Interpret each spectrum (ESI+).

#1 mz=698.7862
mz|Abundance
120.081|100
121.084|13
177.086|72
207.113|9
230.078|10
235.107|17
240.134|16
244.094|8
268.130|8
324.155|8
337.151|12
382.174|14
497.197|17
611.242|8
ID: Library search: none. Formula: undetermined. Fragments with one fitting formula: 120.081 C8H10N+. Often a marker: 120.081 (phenylalanine immonium); isomers are possible. tR 251 s.

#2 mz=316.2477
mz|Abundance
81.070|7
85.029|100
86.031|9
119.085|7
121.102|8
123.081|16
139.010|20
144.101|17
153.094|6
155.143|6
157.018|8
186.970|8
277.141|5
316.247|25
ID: Ion formula C17H34NO4+; adduct and structure open. A better scan would help confirm this. Confidence 0.98. tR 327 s.
Peak formulas, by exact mass: 81.070: C6H9+; 85.029: C4H5O2+; 119.085: C9H11+; 121.102: C9H13+; 144.101: C7H14NO2+; 155.143: C10H19O+; 316.247: precursor

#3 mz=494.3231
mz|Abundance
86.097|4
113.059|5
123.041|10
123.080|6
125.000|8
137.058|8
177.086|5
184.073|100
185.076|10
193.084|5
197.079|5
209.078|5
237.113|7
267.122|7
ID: Tentative composition C24H49NO7P+. Class: Glycerophospholipids. Confidence 0.52. tR 390 s.
Peak formulas, by exact mass: 86.097: C5H12N+; 113.059: C6H9O2+; 125.000: C2H6O4P+; 184.073: C5H15NO4P+

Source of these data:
Organism listed for the study: Homo sapiens
Instrument: maXis
Preparation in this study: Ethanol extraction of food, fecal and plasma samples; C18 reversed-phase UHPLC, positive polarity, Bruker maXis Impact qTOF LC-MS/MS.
This injection: extract: ethanol; method: C18 RP-UHPLC, positive polarity, Bruker maXis Impact
Study: CIAO C18-LC-MS/MS Positive Polarity
